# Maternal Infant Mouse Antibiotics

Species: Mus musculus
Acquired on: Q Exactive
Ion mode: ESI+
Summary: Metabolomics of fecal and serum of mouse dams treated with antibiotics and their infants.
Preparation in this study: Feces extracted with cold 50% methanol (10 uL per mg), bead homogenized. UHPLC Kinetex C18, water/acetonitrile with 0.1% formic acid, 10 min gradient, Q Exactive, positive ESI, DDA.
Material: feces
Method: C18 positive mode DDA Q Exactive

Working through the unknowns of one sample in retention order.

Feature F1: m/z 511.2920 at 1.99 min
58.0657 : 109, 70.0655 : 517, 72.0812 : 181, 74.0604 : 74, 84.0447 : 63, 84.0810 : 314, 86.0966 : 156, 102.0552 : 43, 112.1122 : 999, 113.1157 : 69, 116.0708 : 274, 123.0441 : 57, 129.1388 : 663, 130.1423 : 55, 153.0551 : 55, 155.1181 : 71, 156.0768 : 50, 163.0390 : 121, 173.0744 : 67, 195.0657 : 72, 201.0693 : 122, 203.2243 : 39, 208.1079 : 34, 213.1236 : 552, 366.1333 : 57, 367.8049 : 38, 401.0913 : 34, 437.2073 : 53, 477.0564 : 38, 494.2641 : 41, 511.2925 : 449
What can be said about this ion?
Tentative composition C28H39N4O5+.
Peak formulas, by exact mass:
  58.0657 C3H8N+
  70.0655 C4H8N+
  72.0812 C4H10N+
  74.0604 C3H8NO+
  84.0447 C4H6NO+
  84.0810 C5H10N+
  86.0966 C5H12N+
  102.0552 C4H8NO2+
  112.1122 C7H14N+
  116.0708 C5H10NO2+
  123.0441 C7H7O2+
  129.1388 C7H17N2+
  153.0551 C8H9O3+
  155.1181 C8H15N2O+
  156.0768 C6H10N3O2+
  163.0390 C9H7O3+
  195.0657 C10H11O4+
  201.0693 C16H9+
  213.1236 C10H17N2O3+
  366.1333 C21H20NO5+
  437.2073 C25H29N2O5+ loss of C3H10N2
  511.2925 C28H39N4O5+ (precursor)

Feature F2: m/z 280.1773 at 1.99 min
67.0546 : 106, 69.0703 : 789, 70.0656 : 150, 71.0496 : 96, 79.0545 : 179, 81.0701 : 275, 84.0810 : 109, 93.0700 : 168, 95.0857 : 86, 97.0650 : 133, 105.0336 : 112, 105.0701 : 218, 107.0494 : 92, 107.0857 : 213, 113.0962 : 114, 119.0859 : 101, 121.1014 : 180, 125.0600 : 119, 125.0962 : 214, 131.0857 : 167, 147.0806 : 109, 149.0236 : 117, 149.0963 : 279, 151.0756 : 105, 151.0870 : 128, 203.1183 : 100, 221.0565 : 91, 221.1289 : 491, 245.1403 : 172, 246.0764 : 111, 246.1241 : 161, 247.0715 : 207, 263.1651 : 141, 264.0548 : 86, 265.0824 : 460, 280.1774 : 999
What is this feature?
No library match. Formula: undetermined. Losses from the precursor: H2O + NH3 to 245.1403. Small ions: 151.0870 C8H11N2O+, 131.0857 C10H11+, 119.0859 C9H11+, 113.0962 C7H13O+, 107.0857 C8H11+, 105.0701 C8H9+, 95.0857 C7H11+, 93.0700 C7H9+, 84.0810 C5H10N+, 81.0701 C6H9+, 79.0545 C6H7+, 71.0496 C4H7O+, 70.0656 C4H8N+, 69.0703 C5H9+, 67.0546 C5H7+. Possible markers: 70.0656 (proline immonium).

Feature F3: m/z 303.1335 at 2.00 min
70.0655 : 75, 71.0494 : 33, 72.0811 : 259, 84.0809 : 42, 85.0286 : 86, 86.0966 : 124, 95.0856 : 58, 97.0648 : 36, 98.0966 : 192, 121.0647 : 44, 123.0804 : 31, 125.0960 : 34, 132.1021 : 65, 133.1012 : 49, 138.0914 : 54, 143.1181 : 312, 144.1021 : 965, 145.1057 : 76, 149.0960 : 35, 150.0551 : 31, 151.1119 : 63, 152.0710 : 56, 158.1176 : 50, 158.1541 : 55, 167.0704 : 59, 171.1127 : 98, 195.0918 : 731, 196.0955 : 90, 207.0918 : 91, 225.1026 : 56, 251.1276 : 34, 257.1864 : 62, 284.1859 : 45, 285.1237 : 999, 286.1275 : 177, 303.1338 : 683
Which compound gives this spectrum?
Likely formula C16H18N2O4 ([M+H]+, ion C16H19N2O4+). This scan alone may not settle the call.
Chance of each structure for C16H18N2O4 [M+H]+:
  Aspergillspin B, OCC(O)C(O)CC(O)c1nccc2c1[nH]c1ccccc12: 0.42
  other: 0.58
Peak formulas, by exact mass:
  70.0655 C4H8N+
  72.0811 C4H10N+
  84.0809 C5H10N+
  85.0286 C4H5O2+
  86.0966 C5H12N+
  95.0856 C7H11+
  98.0966 C6H12N+
  121.0647 C8H9O+
  132.1021 C6H14NO2+
  138.0914 C8H12NO+
  144.1021 C7H14NO2+
  151.1119 C10H15O+
  152.0710 C8H10NO2+
  167.0704 C9H11O3+
  171.1127 C8H15N2O2+
  195.0918 C13H11N2+
  207.0918 C14H11N2+ loss of C2H8O4
  225.1026 C14H13N2O+ loss of C2H6O3
  285.1237 C16H17N2O3+ loss of H2O
  303.1338 C16H19N2O4+ (precursor)

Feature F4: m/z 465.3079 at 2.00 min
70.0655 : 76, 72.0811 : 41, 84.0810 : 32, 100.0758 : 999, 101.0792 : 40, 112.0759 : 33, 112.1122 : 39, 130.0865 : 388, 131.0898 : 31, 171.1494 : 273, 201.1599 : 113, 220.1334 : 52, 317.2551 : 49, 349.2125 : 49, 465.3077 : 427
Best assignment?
Likely formula C24H40N4O5 ([M+H]+, ion C24H41N4O5+).
Chance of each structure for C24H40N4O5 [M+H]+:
  CC(=O)NCCCNCCCCN(CCCNC(=O)C(C)O)C(=O)CCc1ccc(O)cc1 (in silico): 0.11
  other: 0.89
Peak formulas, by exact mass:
  70.0655 C4H8N+
  72.0811 C4H10N+
  100.0758 C5H10NO+
  130.0865 C6H12NO2+
  171.1494 C9H19N2O+
  201.1599 C10H21N2O2+
  220.1334 C13H18NO2+
  317.2551 C15H33N4O3+
  349.2125 C19H29N2O4+
  465.3077 C24H41N4O5+ (precursor)

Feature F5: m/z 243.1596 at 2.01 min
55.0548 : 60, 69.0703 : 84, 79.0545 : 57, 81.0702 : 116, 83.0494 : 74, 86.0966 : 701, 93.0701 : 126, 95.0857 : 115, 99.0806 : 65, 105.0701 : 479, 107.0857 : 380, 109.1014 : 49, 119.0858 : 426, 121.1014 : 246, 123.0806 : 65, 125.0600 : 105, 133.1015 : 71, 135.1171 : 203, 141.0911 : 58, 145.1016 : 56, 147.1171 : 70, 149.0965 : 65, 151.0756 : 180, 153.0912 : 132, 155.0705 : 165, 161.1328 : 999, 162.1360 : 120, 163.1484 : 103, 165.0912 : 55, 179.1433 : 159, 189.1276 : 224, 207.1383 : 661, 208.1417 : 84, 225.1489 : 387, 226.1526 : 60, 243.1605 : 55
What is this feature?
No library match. Formula: undetermined. Losses from the precursor: H2O to 225.1489, 2 H2O to 207.1383, 3 H2O to 189.1276, CH2O2 + H2O to 179.1433. Small ions: 163.1484 C12H19+, 155.0705 C8H11O3+, 153.0912 C9H13O2+, 141.0911 C8H13O2+, 125.0600 C7H9O2+, 123.0806 C8H11O+, 107.0857 C8H11+, 99.0806 C6H11O+, 95.0857 C7H11+, 93.0701 C7H9+, 86.0966 C5H12N+, 83.0494 C5H7O+, 81.0702 C6H9+, 79.0545 C6H7+, 69.0703 C5H9+. Possible markers: 86.0966 (leucine or isoleucine immonium).

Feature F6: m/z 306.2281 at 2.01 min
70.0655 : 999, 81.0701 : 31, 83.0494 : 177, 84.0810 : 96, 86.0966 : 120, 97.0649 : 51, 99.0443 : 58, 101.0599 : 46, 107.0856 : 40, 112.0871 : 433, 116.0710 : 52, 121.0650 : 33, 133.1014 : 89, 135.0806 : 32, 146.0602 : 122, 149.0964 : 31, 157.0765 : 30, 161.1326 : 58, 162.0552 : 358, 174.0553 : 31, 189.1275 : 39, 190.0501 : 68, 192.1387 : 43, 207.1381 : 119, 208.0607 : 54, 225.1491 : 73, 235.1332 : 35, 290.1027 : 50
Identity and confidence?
Tentative composition C15H32NO5+. The call may need more than this one scan.
Peak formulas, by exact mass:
  83.0494 C5H7O+
  97.0649 C6H9O+
  99.0443 C5H7O2+
  101.0599 C5H9O2+
  107.0856 C8H11+
  161.1326 C12H17+
  192.1387 C12H18NO+
  207.1381 C13H19O2+ loss of C2H13NO3
  225.1491 C13H21O3+ loss of C2H11NO2

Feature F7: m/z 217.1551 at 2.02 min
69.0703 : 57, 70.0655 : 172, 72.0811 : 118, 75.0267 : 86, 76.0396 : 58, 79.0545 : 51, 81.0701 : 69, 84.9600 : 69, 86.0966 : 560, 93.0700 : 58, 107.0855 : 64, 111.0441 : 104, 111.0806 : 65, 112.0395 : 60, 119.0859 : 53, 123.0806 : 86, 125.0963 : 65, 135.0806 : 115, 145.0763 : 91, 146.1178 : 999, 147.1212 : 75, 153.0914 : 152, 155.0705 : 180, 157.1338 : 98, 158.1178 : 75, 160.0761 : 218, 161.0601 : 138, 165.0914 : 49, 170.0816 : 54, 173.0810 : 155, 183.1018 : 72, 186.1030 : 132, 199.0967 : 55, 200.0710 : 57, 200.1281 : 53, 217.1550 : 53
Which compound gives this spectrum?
Likely formula C10H20N2O3 ([M+H]+, ion C10H21N2O3+).
Peak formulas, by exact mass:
  69.0703 C5H9+
  70.0655 C4H8N+
  72.0811 C4H10N+
  76.0396 C2H6NO2+
  79.0545 C6H7+
  81.0701 C6H9+
  86.0966 C5H12N+
  93.0700 C7H9+
  107.0855 C8H11+
  111.0441 C6H7O2+
  111.0806 C7H11O+
  112.0395 C5H6NO2+
  119.0859 C9H11+ loss of CH10N2O3
  123.0806 C8H11O+ loss of C2H10N2O2
  125.0963 C8H13O+ loss of C2H8N2O2
  135.0806 C9H11O+ loss of CH10N2O2
  146.1178 C7H16NO2+ loss of C3H5NO
  153.0914 C9H13O2+ loss of CH8N2O
  157.1338 C8H17N2O+ loss of C2H4O2
  158.1178 C8H16NO2+ loss of C2H5NO
  200.1281 C10H18NO3+ loss of NH3
  217.1550 C10H21N2O3+ (precursor)

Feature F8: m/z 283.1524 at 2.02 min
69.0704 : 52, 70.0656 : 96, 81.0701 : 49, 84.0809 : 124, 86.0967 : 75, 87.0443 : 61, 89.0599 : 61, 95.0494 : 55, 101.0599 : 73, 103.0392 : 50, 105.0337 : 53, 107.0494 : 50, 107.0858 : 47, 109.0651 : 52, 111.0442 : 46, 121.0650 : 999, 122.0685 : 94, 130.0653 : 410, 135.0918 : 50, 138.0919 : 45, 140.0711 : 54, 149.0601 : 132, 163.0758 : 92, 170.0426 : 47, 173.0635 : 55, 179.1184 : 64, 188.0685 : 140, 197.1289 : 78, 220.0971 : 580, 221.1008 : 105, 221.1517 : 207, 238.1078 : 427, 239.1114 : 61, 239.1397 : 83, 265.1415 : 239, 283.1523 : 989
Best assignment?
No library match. Formula: undetermined. Losses from the precursor: H2O to 265.1415. Small ions: 135.0918 C8H11N2+, 130.0653 C9H8N+, 121.0650 C8H9O+, 109.0651 C7H9O+, 103.0392 C4H7O3+, 101.0599 C5H9O2+, 95.0494 C6H7O+, 89.0599 C4H9O2+, 87.0443 C4H7O2+, 86.0967 C5H12N+, 84.0809 C5H10N+, 70.0656 C4H8N+, 69.0704 C5H9+. Possible markers: 130.0653 (indole methylene).

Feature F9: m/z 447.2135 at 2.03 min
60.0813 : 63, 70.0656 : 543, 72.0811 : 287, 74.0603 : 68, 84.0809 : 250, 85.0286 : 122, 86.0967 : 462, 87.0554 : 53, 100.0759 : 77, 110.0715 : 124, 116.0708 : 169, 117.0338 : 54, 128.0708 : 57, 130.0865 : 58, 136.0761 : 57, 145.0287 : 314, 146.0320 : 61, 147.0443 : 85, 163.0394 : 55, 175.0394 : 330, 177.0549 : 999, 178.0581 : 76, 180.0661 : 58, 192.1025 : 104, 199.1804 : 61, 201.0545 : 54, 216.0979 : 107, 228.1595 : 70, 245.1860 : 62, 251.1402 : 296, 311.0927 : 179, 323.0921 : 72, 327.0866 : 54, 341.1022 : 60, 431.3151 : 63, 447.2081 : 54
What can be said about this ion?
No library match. Formula: undetermined. Small ions: 136.0761 C8H10NO+, 130.0865 C6H12NO2+, 128.0708 C6H10NO2+, 116.0708 C5H10NO2+, 110.0715 C5H8N3+, 100.0759 C5H10NO+, 87.0554 C3H7N2O+, 86.0967 C5H12N+, 85.0286 C4H5O2+, 84.0809 C5H10N+, 74.0603 C3H8NO+, 72.0811 C4H10N+, 70.0656 C4H8N+, 60.0813 C3H10N+. Possible markers: 86.0967 (leucine or isoleucine immonium), 84.0809 (lysine or pipecolate immonium), 70.0656 (proline immonium).

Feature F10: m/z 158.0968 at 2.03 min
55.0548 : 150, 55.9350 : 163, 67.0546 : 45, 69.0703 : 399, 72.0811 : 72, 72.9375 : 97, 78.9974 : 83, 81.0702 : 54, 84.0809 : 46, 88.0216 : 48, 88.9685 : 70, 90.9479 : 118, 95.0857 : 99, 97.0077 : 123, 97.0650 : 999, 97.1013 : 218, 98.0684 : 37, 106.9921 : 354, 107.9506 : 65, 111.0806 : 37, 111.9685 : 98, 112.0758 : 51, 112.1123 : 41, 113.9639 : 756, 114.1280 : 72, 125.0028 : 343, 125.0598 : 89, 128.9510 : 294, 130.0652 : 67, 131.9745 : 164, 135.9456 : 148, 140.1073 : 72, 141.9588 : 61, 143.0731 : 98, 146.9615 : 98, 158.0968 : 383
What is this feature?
Ion formula C11H12N+; adduct and structure open. Possibly formed in the source. Some main peaks are unassigned, so the spectrum may be mixed.

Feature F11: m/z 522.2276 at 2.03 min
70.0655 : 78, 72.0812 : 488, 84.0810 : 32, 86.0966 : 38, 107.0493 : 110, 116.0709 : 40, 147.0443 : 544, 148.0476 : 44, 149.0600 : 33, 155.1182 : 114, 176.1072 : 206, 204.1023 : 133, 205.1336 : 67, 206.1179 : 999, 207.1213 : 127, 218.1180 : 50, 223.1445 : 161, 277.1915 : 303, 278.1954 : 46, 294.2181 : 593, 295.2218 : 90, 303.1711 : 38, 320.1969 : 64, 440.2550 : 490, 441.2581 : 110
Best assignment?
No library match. Candidate ion formulas, none certain: C25H36N3O7S+, score 0.43. Small ions: 155.1182 C8H15N2O+, 107.0493 C7H7O+, 72.0812 C4H10N+, 70.0655 C4H8N+.

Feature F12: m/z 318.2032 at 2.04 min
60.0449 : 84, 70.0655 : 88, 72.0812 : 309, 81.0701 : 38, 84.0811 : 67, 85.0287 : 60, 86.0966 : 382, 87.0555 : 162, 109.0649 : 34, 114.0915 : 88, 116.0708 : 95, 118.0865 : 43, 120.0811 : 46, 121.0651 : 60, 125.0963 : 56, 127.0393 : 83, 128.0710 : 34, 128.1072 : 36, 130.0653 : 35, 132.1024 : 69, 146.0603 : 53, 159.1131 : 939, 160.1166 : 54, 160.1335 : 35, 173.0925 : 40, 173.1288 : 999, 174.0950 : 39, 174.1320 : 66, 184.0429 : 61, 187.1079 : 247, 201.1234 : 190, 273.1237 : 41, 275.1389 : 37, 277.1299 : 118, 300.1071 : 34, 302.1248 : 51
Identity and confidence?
Tentatively Ser-Val-Leu, CC(C)CC(NC(=O)C(NC(=O)C(N)CO)C(C)C)C(=O)O or a related isomer (C14H27N3O5, [M+H]+).
Chance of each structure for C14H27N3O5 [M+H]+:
  Ser-Val-Ile, CCC(C)C(NC(=O)C(NC(=O)C(N)CO)C(C)C)C(=O)O: 0.20
  Ser-Val-Leu, CC(C)CC(NC(=O)C(NC(=O)C(N)CO)C(C)C)C(=O)O: 0.15
  Ser-Leu-Val, CC(C)CC(NC(=O)C(N)CO)C(=O)NC(C(=O)O)C(C)C: 0.07
  other: 0.58
Peak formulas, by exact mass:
  60.0449 C2H6NO+
  70.0655 C4H8N+
  72.0812 C4H10N+
  84.0811 C5H10N+
  85.0287 C4H5O2+
  86.0966 C5H12N+
  87.0555 C3H7N2O+
  114.0915 C6H12NO+
  116.0708 C5H10NO2+
  118.0865 C5H12NO2+
  120.0811 C8H10N+
  121.0651 C8H9O+
  125.0963 C8H13O+
  127.0393 C6H7O3+
  132.1024 C6H14NO2+
  146.0603 C9H8NO+
  159.1131 C7H15N2O2+
  173.1288 C8H17N2O2+
  187.1079 C8H15N2O3+
  201.1234 C9H17N2O3+

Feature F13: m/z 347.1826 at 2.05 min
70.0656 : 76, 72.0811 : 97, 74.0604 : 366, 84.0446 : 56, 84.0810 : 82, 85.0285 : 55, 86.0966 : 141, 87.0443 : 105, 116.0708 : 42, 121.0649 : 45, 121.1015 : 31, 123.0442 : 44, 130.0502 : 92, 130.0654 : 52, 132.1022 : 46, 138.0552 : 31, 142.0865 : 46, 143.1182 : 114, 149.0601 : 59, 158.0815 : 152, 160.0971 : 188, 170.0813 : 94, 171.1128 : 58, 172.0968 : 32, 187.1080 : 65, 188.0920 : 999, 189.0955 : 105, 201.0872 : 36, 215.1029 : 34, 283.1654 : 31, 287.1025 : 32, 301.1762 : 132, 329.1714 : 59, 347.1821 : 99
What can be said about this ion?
Likely formula C15H26N2O7 ([M+H]+, ion C15H27N2O7+). Likely class: Carboxylic acids and derivatives.
Peak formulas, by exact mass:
  70.0656 C4H8N+
  72.0811 C4H10N+
  74.0604 C3H8NO+
  84.0446 C4H6NO+
  84.0810 C5H10N+
  85.0285 C4H5O2+
  86.0966 C5H12N+
  87.0443 C4H7O2+
  116.0708 C5H10NO2+
  121.0649 C8H9O+
  123.0442 C7H7O2+
  130.0502 C5H8NO3+
  130.0654 C9H8N+
  132.1022 C6H14NO2+
  142.0865 C7H12NO2+
  143.1182 C7H15N2O+
  149.0601 C9H9O2+
  158.0815 C7H12NO3+
  160.0971 C7H14NO3+
  170.0813 C8H12NO3+
  171.1128 C8H15N2O2+
  187.1080 C8H15N2O3+
  188.0920 C8H14NO4+
  301.1762 C14H25N2O5+ loss of CH2O2
  329.1714 C15H25N2O6+ loss of H2O
  347.1821 C15H27N2O7+ (precursor)

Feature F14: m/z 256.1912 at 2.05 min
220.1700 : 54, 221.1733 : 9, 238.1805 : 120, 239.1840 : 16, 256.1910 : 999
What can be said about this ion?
Likely formula C14H25NO3 ([M+H]+, ion C14H26NO3+).
Peak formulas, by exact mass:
  220.1700 C14H22NO+ loss of 2 H2O
  238.1805 C14H24NO2+ loss of H2O
  256.1910 C14H26NO3+ (precursor)

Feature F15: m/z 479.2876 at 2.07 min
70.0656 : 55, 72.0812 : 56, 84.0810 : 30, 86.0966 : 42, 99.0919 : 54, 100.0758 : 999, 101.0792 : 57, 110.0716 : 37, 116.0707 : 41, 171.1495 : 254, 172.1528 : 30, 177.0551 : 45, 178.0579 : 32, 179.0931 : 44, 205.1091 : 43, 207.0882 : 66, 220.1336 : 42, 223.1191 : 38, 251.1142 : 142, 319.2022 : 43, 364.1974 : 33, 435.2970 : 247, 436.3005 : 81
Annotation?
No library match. Formula: undetermined. Losses from the precursor: CO2 to 435.2970. Small ions: 171.1495 C9H19N2O+, 100.0758 C5H10NO+, 99.0919 C5H11N2+, 72.0812 C4H10N+, 70.0656 C4H8N+.

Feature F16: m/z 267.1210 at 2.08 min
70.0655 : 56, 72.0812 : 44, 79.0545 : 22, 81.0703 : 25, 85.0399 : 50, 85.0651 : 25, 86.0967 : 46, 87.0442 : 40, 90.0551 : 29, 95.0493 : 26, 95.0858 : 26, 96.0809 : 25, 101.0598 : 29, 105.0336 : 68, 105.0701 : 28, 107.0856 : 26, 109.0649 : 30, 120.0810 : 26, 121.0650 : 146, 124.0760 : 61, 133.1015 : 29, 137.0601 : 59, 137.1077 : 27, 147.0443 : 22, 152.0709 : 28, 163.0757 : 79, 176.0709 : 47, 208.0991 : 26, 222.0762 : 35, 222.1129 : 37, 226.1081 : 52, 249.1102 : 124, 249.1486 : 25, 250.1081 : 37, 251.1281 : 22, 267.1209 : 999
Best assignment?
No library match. Formula: undetermined. Losses from the precursor: H2O to 249.1102. Small ions: 137.1077 C8H13N2+, 124.0760 C7H10NO+, 121.0650 C8H9O+, 120.0810 C8H10N+, 109.0649 C7H9O+, 107.0856 C8H11+, 105.0701 C8H9+, 101.0598 C5H9O2+, 96.0809 C6H10N+, 95.0858 C7H11+, 95.0493 C6H7O+, 90.0551 C3H8NO2+, 87.0442 C4H7O2+, 86.0967 C5H12N+, 85.0651 C5H9O+, 85.0399 C3H5N2O+, 81.0703 C6H9+, 79.0545 C6H7+, 72.0812 C4H10N+, 70.0655 C4H8N+. Possible markers: 120.0810 (phenylalanine immonium), 86.0967 (leucine or isoleucine immonium), 70.0655 (proline immonium).
